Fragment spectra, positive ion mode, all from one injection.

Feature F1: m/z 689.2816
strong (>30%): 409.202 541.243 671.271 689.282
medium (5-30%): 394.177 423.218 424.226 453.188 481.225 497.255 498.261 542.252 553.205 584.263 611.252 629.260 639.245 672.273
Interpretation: Ranked ion formulas (unconfirmed): C36H41N4O10+ 0.32. Neutral losses: H2O to 671.271. Collision energy 27.5.

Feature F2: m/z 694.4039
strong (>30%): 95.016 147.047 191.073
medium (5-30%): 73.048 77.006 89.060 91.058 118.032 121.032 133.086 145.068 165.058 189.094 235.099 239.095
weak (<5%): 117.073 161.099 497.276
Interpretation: Low-mass fragments fit 133.086 C6H13O3+, 89.060 C4H9O2+. Commonly read as 89.060 (polyethylene glycol unit), though other structures fit. Collision energy 27.5.

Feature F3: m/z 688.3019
strong (>30%): 85.029 [C4H5O2+] 121.101 [C9H13+] 167.107 [C10H15O2+]
medium (5-30%): 61.029 [C2H5O2+] 69.034 [C4H5O+] 79.055 [C6H7+] 81.071 [C6H9+] 91.039 [C3H7O3+] 93.070 [C7H9+] 95.086 [C7H11+] 97.029 [C5H5O2+] 123.117 [C9H15+] 127.039 [C6H7O3+] 139.112 [C9H15O+] 145.049 [C6H9O4+] 149.096 [C10H13O+] 163.039 [C9H7O3+] 163.060 [C6H11O5+]
Interpretation: C28H50NO18+; most likely C28H46O18 as [M+NH4]+. No structure assigned. Likely class: Prenol lipids. Collision energy 27.5.

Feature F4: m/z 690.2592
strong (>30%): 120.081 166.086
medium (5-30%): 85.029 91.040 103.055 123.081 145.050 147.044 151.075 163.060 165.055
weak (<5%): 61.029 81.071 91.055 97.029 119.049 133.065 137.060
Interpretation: Ranked ion formulas (unconfirmed): C30H44NO17+ 0.38. Low-mass fragments fit 163.060 C6H11O5+, 145.050 C6H9O4+, 123.081 C8H11O+, 120.081 C8H10N+, 103.055 C8H7+, 91.040 C3H7O3+, 85.029 C4H5O2+. Commonly read as 120.081 (phenylalanine immonium), though other structures fit. Collision energy 27.5.

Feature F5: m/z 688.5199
strong (>30%): 57.071 [C4H9+] 89.060 [C4H9O2+] 133.086 [C6H13O3+]
medium (5-30%): 71.086 [C5H11+] 73.065 [C4H9O+] 85.102 [C6H13+] 87.045 [C4H7O2+] 117.091 [C6H13O2+] 177.112 [C8H17O4+] 257.247 [C16H33O2+]
weak (<5%): 97.102 99.117 [C7H15+] 107.071 111.117 169.195 213.221 221.138 301.274 [C18H37O3+]
Interpretation: Tentatively CCCCCCCCCCCCOCCOCCOCCOCCOCCOCCOCCOCCOCCOCCOCCO or a related isomer (C34H70O12, [M+NH4]+). Likely class: Organooxygen compounds. Collision energy 27.5.
Structure candidates for C34H70O12 [M+NH4]+, most likely first: CCCCCCCCCCCCOCCOCCOCCOCCOCCOCCOCCOCCOCCOCCOCCO, p=0.57; none of these, p=0.43

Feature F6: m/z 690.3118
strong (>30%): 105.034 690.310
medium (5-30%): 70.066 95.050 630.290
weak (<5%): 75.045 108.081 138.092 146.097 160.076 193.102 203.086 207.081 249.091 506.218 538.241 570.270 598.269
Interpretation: Ranked ion formulas (unconfirmed): C35H48NO13+ 0.47. Neutral losses: C2H4O2 to 630.290. Low-mass fragments fit 108.081 C7H10N+, 95.050 C6H7O+. Collision energy 27.5.

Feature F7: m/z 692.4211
strong (>30%): 67.055 [C5H7+] 79.055 [C6H7+] 81.071 [C6H9+] 93.070 [C7H9+] 269.175 [C15H25O4+] 437.289 [C25H41O6+] 463.305 495.336 [C31H45NO4+•]
medium (5-30%): 55.055 [C4H7+] 69.071 [C5H9+] 71.050 [C4H7O+] 91.055 [C7H7+] 95.086 [C7H11+] 107.086 [C8H11+] 109.102 [C8H13+] 121.101 [C9H13+] 133.101 [C10H13+] 149.132 [C11H17+]
Interpretation: Tentative composition C34H62NO13+. Collision energy 27.5.

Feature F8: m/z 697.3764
strong (>30%): 697.376 [precursor]
medium (5-30%): 67.055 [C5H7+] 81.071 [C6H9+] 453.209 [C21H34NaO9+] 485.240 [C24H37O10+] 625.319 [C30H50NaO12+ (loss of C4H8O)]
weak (<5%): 61.029 [C2H5O2+] 69.034 [C4H5O+] 71.050 [C4H7O+] 73.029 [C3H5O2+] 79.055 [C6H7+] 85.029 [C4H5O2+] 91.040 [C3H7O3+] 91.055 [C7H7+] 93.070 [C7H9+] 97.029 [C5H5O2+] 107.086 [C8H11+] 243.084 [C9H16NaO6+]
Interpretation: Tentative composition C34H58NaO13+. Collision energy 27.5.

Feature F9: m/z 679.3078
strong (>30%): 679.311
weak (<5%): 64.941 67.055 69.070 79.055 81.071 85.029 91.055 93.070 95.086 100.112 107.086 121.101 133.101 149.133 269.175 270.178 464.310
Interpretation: Low-mass fragments fit 149.133 C11H17+, 133.101 C10H13+, 121.101 C9H13+, 107.086 C8H11+, 100.112 C6H14N+, 95.086 C7H11+, 93.070 C7H9+, 91.055 C7H7+, 85.029 C4H5O2+, 81.071 C6H9+, 69.070 C5H9+. Commonly read as 91.055 (benzyl or tropylium), though other structures fit. Collision energy 27.5.

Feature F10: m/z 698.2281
strong (>30%): 97.029 [C5H5O2+] 163.039 [C9H7O3+] 277.070 [C14H13O6+]
medium (5-30%): 117.034 [C8H5O+] 129.070 [C10H9+] 135.044 [C8H7O2+] 145.028 [C9H5O2+] 157.065 [C11H9O+] 167.034 [C8H7O4+] 175.075 [C11H11O2+] 185.060 [C12H9O2+] 203.070 [C12H11O3+] 231.065 [C13H11O4+] 295.080
weak (<5%): 89.039 [C7H5+] 93.034 [C6H5O+] 213.055 [C13H9O3+] 543.133
Interpretation: Tentative composition C31H40NO17+. Collision energy 27.5.

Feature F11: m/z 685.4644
strong (>30%): 685.464 [precursor]
medium (5-30%): 69.093 351.213
weak (<5%): 67.055 [C5H7+] 69.071 [C5H9+] 69.097 79.055 [C6H7+] 81.071 [C6H9+] 87.869 93.071 [C7H9+] 95.086 [C7H11+] 105.070 [C8H9+] 107.086 [C8H11+] 119.086 [C9H11+] 230.188 333.203 [C18H30NaO4+] 335.221 [C20H31O4+] 407.240 [C21H36NaO6+]
Interpretation: C39H66NaO8+; most likely C39H66O8 as [M+Na]+. No structure assigned. Collision energy 27.5.

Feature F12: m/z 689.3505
strong (>30%): 689.352 [precursor]
medium (5-30%): 79.055 [C6H7+] 93.070 [C7H9+] 465.209 [C22H34NaO9+] 657.255
weak (<5%): 61.029 [C2H5O2+] 67.055 [C5H7+] 73.029 [C3H5O2+] 81.071 [C6H9+] 91.055 [C7H7+] 95.086 [C7H11+] 97.029 [C5H5O2+] 105.070 [C8H9+] 147.117 [C11H15+] 237.139 445.294 [C25H42NaO5+] 615.246 629.260
Interpretation: Tentative composition C35H54NaO12+. Collision energy 27.5.

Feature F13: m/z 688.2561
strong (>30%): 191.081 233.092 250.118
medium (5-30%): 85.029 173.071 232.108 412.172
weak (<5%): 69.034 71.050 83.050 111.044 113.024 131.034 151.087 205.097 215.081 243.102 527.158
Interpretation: Ranked ion formulas (unconfirmed): C29H42N3O16+ 0.12. Low-mass fragments fit 85.029 C4H5O2+. Collision energy 27.5.

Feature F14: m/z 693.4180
strong (>30%): 693.418 [precursor]
medium (5-30%): 225.110 [C10H18NaO4+] 363.250 [C20H36NaO4+] 513.354 [C30H50NaO5+]
weak (<5%): 81.071 [C6H9+] 91.055 [C7H7+] 105.071 [C8H9+] 124.050 195.099 [C9H16NaO3+] 203.052 [C6H12NaO6+] 209.115 [C10H18NaO3+] 278.187 361.233 429.173 [C18H30NaO10+] 495.345 [C30H48NaO4+] 497.360 [C30H50NaO4+] 505.202 515.371 [C30H52NaO5+]
Interpretation: Tentative composition C36H62NaO11+. Collision energy 27.5.

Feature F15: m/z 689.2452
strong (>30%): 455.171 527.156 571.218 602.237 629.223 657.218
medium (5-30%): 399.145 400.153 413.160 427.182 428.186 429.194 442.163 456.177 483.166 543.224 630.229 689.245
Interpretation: Ranked ion formulas (unconfirmed): C35H37N4O11+ 0.10. Neutral losses: CH4O to 657.218, C2H4O2 to 629.223. Collision energy 27.5.

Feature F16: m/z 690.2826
strong (>30%): 61.029 [C2H5O2+] 85.029 [C4H5O2+] 91.040 [C3H7O3+] 120.081 123.081 [C8H11O+] 133.065 [C9H9O+] 145.050 [C6H9O4+] 151.075 [C9H11O2+] 163.060 [C6H11O5+] 166.086 [C9H12NO2+] 169.086 [C9H13O3+]
medium (5-30%): 73.029 [C3H5O2+] 81.071 [C6H9+] 95.086 [C7H11+] 97.029 [C5H5O2+] 105.070 [C8H9+] 127.039 [C6H7O3+] 325.113 [C12H21O10+]
Interpretation: Tentative composition C27H48NO19+. Collision energy 27.5.

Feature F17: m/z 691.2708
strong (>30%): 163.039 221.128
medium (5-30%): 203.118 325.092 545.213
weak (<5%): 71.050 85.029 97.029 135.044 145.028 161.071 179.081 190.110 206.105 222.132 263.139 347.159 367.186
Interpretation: Ranked ion formulas (unconfirmed): C33H43N2O14+ 0.30. Collision energy 27.5.

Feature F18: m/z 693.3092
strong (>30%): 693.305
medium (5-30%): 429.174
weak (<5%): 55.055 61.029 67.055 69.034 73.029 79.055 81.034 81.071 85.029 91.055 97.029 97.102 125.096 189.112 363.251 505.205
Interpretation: Low-mass fragments fit 125.096 C8H13O+, 97.102 C7H13+, 97.029 C5H5O2+, 91.055 C7H7+, 85.029 C4H5O2+, 81.034 C5H5O+, 73.029 C3H5O2+. Commonly read as 91.055 (benzyl or tropylium), though other structures fit. Collision energy 27.5.

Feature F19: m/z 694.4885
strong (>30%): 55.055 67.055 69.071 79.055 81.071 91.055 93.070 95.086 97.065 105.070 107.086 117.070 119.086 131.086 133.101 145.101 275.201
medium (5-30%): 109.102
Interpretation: Low-mass fragments fit 145.101 C11H13+, 133.101 C10H13+, 131.086 C10H11+, 119.086 C9H11+, 117.070 C9H9+, 109.102 C8H13+, 107.086 C8H11+, 105.070 C8H9+, 97.065 C6H9O+, 95.086 C7H11+, 93.070 C7H9+, 91.055 C7H7+, 81.071 C6H9+, 79.055 C6H7+. Commonly read as 91.055 (benzyl or tropylium), though other structures fit. Collision energy 27.5.

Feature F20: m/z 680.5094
strong (>30%): 55.055 [C4H7+] 67.055 [C5H7+] 79.055 [C6H7+] 81.071 [C6H9+] 93.070 [C7H9+] 95.086 [C7H11+] 107.086 [C8H11+] 109.102 [C8H13+] 229.143 [C12H21O4+] 335.258 [C21H35O3+]
medium (5-30%): 69.071 [C5H9+] 91.055 [C7H7+] 105.070 [C8H9+] 119.086 [C9H11+] 121.101 [C9H13+] 173.117 [C9H17O3+] 489.357 [C30H49O5+] 609.446
Interpretation: Tentative composition C39H70NO8+. Collision energy 27.5.

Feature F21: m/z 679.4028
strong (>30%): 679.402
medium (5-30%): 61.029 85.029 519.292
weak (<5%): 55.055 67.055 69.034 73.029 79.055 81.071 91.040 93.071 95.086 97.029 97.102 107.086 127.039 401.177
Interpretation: Low-mass fragments fit 127.039 C6H7O3+, 107.086 C8H11+, 97.102 C7H13+, 97.029 C5H5O2+, 95.086 C7H11+, 93.071 C7H9+, 91.040 C3H7O3+, 81.071 C6H9+, 79.055 C6H7+. Collision energy 27.5.

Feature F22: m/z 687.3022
strong (>30%): 627.281 [C35H39N4O7+ (loss of C2H4O2)] 655.276 [C36H39N4O8+ (loss of CH4O)]
medium (5-30%): 209.107 [C14H13N2+] 223.122 237.139 [C16H17N2+] 238.146 265.133 [C17H17N2O+] 325.155 [C19H21N2O3+] 609.270 [C35H37N4O6+ (loss of C2H6O3)] 656.278
weak (<5%): 224.131 225.138 267.149 525.250 [C31H33N4O4+] 567.261 595.256 637.267 [C36H37N4O7+ (loss of CH6O2)] 687.300 [precursor]
Interpretation: C37H43N4O9+; most likely C37H42N4O9 as [M+H]+. No structure assigned. Likely class: Tetrapyrroles and derivatives. Collision energy 27.5.

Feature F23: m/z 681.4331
strong (>30%): 681.433 [precursor]
medium (5-30%): 331.188 [C18H28NaO4+] 387.215 [C21H32NaO5+]
weak (<5%): 57.034 [C3H5O+] 67.055 [C5H7+] 69.071 [C5H9+] 79.055 [C6H7+] 81.070 [C6H9+] 91.055 [C7H7+] 93.070 [C7H9+] 95.086 [C7H11+] 105.070 [C8H9+] 107.086 [C8H11+] 113.060 [C6H9O2+] 119.086 [C9H11+] 133.101 [C10H13+] 136.062 373.233
Interpretation: C39H62NaO8+; most likely C39H62O8 as [M+Na]+. No structure assigned. Collision energy 27.5.

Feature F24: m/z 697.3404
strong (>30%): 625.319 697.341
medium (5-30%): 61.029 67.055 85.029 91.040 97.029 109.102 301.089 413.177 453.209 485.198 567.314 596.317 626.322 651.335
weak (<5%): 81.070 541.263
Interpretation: Ranked ion formulas (unconfirmed): C33H54NaO14+ 0.35. Low-mass fragments fit 109.102 C8H13+, 97.029 C5H5O2+, 91.040 C3H7O3+, 85.029 C4H5O2+. Collision energy 27.5.

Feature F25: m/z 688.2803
strong (>30%): 163.039 [C9H7O3+]
medium (5-30%): 69.034 [C4H5O+] 81.034 [C5H5O+] 85.029 [C4H5O2+] 87.008 [C3H3O3+] 97.029 [C5H5O2+] 105.019 [C3H5O4+] 109.029 [C6H5O2+] 121.101 [C9H13+] 127.039 [C6H7O3+] 135.044 [C8H7O2+] 145.028 [C9H5O2+] 231.050 [C9H11O7+] 325.091 [C15H17O8+]
weak (<5%): 83.086 89.039 117.034 [C8H5O+] 181.049 [C9H9O4+]
Interpretation: C31H46NO16+; most likely C31H42O16 as [M+NH4]+. No structure assigned. Collision energy 27.5.

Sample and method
Study organism: Leonurus japonicus
Instrument: Q Exactive
Study: Reference metabolome of Leonurus japonicus, several tissues, redundant spectra removed
